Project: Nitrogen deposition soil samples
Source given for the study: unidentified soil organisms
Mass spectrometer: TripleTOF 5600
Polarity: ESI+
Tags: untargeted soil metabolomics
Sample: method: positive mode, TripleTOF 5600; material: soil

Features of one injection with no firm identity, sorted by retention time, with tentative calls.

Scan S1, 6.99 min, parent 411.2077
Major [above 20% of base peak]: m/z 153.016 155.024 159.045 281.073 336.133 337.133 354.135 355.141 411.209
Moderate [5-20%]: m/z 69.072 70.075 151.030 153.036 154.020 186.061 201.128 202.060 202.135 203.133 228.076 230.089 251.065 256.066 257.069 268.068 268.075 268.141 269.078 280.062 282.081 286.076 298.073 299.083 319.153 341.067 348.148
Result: Ion formula probably C25H29O5+. What was isolated is the M+2 isotope of that ion.

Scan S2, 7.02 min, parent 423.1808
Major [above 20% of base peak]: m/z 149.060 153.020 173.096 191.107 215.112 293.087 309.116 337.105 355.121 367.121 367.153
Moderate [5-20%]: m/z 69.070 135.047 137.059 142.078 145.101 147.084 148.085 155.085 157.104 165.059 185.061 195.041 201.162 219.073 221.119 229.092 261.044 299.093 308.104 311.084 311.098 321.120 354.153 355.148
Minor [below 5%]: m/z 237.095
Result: Ion formula probably C25H27O6+. Confidence 0.68.
Peak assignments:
  69.070 = C5H9+
  137.059 = C8H9O2+
  145.101 = C11H13+
  149.060 = C9H9O2+
  153.020 = C7H5O4+
  155.085 = C12H11+
  173.096 = C12H13O+
  185.061 = C12H9O2+
  191.107 = C12H15O2+
  221.119 = C13H17O3+
  299.093 = C17H15O5+
  337.105 = C20H17O5+ loss of C5H10O
  355.121 = C20H19O6+ loss of C5H8
  367.121 = C21H19O6+ loss of C4H8
  367.153 = C22H23O5+ loss of C3H4O

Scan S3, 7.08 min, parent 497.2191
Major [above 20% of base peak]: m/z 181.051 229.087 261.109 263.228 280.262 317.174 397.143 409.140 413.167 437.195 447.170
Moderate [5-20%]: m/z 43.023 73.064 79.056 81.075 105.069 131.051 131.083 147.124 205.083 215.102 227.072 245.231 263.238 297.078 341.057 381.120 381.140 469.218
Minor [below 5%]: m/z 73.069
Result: Neutral losses: C2H4O2 to 437.195. Low-mass fragments fit 147.124 C5H15N4O+.

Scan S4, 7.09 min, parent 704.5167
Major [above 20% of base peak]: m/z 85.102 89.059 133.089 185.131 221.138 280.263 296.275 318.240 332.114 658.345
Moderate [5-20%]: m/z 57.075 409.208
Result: Low-mass fragments fit 89.059 C4H9O2+, 85.102 C6H13+. Possible markers: 89.059 (polyethylene glycol unit).

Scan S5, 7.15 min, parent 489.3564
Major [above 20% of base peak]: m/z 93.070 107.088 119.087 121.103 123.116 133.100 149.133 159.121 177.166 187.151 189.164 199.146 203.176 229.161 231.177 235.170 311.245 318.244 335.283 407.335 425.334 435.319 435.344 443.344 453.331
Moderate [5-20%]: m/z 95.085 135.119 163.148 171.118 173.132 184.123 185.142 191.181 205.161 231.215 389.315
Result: Ion formula probably C30H49O5+. Confidence 0.86.
Peak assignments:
  93.070 = C7H9+
  95.085 = C7H11+
  119.087 = C9H11+
  121.103 = C9H13+
  123.116 = C9H15+
  133.100 = C10H13+
  135.119 = C10H15+
  149.133 = C11H17+
  163.148 = C12H19+
  171.118 = C13H15+
  173.132 = C13H17+
  177.166 = C13H21+
  189.164 = C14H21+
  191.181 = C14H23+
  205.161 = C14H21O+
  229.161 = C16H21O+
  231.177 = C16H23O+
  235.170 = C15H23O2+
  335.283 = C18H39O5+
  407.335 = C29H43O+ loss of CH6O4
  435.344 = C27H47O4+ loss of C3H2O

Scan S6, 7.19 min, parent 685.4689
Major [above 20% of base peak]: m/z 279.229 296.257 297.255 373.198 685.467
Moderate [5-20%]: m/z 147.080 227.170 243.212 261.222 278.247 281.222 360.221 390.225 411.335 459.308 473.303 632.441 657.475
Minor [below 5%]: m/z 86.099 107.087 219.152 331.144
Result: [M+NH4]+ of C35H61N3O9; a weak lead is Enniatin A1, CCC(C)C1C(=O)OC(C(C)C)C(=O)N(C)C(C(C)CC)C(=O)OC(C(C)C)C(=O)N(C)C(C(C)C)C(=O)OC(C(C)C)C(=O)N1C or something close to it. A better scan would help confirm this. Confidence 0.55.
Peak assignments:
  107.087 = C8H11+
  147.080 = C10H11O+
  243.212 = C18H27+
  261.222 = C18H29O+
  279.229 = C13H31N2O4+
  281.222 = C16H29N2O2+
  296.257 = C18H34NO2+
  297.255 = C17H33N2O2+
  390.225 = C17H32N3O7+
  411.335 = C22H43N4O3+
  459.308 = C23H43N2O7+
Possible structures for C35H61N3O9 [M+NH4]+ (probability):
  8% Enniatin I, CCC(C)C1OC(=O)C(C(C)C)N(C)C(=O)C(C(C)C)OC(=O)C(C(C)C)N(C)C(=O)C(C(C)CC)OC(=O)C(C(C)C)N(C)C1=O
  6% Enniatin A1, CCC(C)C1C(=O)OC(C(C)C)C(=O)N(C)C(C(C)CC)C(=O)OC(C(C)C)C(=O)N(C)C(C(C)C)C(=O)OC(C(C)C)C(=O)N1C
  86% other

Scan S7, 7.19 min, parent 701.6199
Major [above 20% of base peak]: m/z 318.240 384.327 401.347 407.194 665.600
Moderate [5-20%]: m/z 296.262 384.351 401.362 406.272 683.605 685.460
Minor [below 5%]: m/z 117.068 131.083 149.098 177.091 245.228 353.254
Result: [M+H]+ of C44H80N2O4; a weak lead is CCCCCCC(O)CCCCCCCCCCC(=O)NCc1cccc(CNC(=O)CCCCCCCCCCC(O)CCCCCC)c1 or something close to it. Likely class: Fatty Acyls. Confidence 0.51.
Peak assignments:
  245.228 = C18H29+
  384.327 = C26H42NO+
  401.362 = C24H49O4+
  665.600 = C44H77N2O2+ loss of 2 H2O
  683.605 = C44H79N2O3+ loss of H2O
Possible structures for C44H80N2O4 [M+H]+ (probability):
  51% CCCCCCC(O)CCCCCCCCCCC(=O)NCc1cccc(CNC(=O)CCCCCCCCCCC(O)CCCCCC)c1
  5% CCCCCCC(O)CCCCCCCCCCC(=O)NCc1ccc(CNC(=O)CCCCCCCCCCC(O)CCCCCC)cc1
  44% other

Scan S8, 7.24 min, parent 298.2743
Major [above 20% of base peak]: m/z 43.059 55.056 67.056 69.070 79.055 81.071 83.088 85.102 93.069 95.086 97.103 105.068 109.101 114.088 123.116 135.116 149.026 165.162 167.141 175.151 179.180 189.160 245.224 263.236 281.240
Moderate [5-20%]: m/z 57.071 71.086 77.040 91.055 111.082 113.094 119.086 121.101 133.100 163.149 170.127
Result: Ion C18H36NO2+, likely [M+H]+ of C18H35NO2; structure open. Confidence 0.73.
Peak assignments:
  57.071 = C4H9+
  67.056 = C5H7+
  69.070 = C5H9+
  71.086 = C5H11+
  77.040 = C6H5+
  79.055 = C6H7+
  81.071 = C6H9+
  85.102 = C6H13+
  91.055 = C7H7+
  93.069 = C7H9+
  95.086 = C7H11+
  109.101 = C8H13+
  111.082 = C7H11O+
  119.086 = C9H11+
  121.101 = C9H13+
  123.116 = C9H15+
  133.100 = C10H13+
  135.116 = C10H15+
  163.149 = C12H19+
  179.180 = C13H23+
  263.236 = C18H31O+ loss of H2O + NH3
Possible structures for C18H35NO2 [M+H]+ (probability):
  44% 12-oxooctadecanamide, CCCCCCC(=O)CCCCCCCCCCC(N)=O
  56% other

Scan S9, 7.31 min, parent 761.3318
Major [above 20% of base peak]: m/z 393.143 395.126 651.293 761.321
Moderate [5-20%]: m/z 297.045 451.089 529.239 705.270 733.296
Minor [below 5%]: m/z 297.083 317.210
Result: Neutral losses: C2H4 to 733.296, C4H8 to 705.270.

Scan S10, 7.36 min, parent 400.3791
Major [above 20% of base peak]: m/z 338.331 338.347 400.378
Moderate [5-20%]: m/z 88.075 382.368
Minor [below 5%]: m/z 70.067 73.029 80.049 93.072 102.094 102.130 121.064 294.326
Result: Ion C24H50NO3+, likely [M+H]+ of C24H49NO3; structure open.

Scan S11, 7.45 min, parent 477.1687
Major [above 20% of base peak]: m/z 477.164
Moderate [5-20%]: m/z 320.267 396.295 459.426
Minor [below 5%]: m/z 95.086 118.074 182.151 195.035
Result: Composition C26H30KO6+; not identified further. Another ion of the same compound would help confirm this.

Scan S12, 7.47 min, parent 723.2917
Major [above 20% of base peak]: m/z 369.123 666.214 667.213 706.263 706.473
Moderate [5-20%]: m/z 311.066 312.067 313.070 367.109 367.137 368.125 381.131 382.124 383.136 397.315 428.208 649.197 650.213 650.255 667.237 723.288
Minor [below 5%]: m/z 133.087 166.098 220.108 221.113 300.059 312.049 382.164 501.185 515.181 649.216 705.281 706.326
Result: Neutral losses: NH3 to 706.263. Candidate ion formulas, none certain: C36H43N4O12+ 0.17.

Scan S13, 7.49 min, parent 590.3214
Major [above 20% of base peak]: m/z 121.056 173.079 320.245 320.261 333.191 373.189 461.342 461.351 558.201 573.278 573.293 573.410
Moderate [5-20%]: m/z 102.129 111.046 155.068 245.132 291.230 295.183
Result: Neutral losses: NH3 to 573.293. Low-mass fragments fit 111.046 C6H7O2+, 102.129 C6H16N+. Candidate ion formulas, none certain: C30H50NNaO7P+ 0.15; C32H45N3NaO6+ 0.13.

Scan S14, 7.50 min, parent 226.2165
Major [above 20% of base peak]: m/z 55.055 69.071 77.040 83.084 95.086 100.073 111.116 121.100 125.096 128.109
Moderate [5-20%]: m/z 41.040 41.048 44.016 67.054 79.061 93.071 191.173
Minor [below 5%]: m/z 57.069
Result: Ion formula probably C14H28NO+. Confidence 0.84.
Peak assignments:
  55.055 = C4H7+
  57.069 = C4H9+
  67.054 = C5H7+
  69.071 = C5H9+
  77.040 = C6H5+
  83.084 = C6H11+
  93.071 = C7H9+
  95.086 = C7H11+
  111.116 = C8H15+
  125.096 = C8H13O+

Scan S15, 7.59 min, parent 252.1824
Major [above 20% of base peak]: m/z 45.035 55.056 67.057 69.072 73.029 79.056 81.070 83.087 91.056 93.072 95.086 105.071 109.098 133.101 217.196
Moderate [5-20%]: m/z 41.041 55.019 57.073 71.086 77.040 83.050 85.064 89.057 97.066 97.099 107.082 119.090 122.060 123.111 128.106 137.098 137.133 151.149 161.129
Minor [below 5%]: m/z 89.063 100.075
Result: Low-mass fragments fit 71.086 C5H11+.
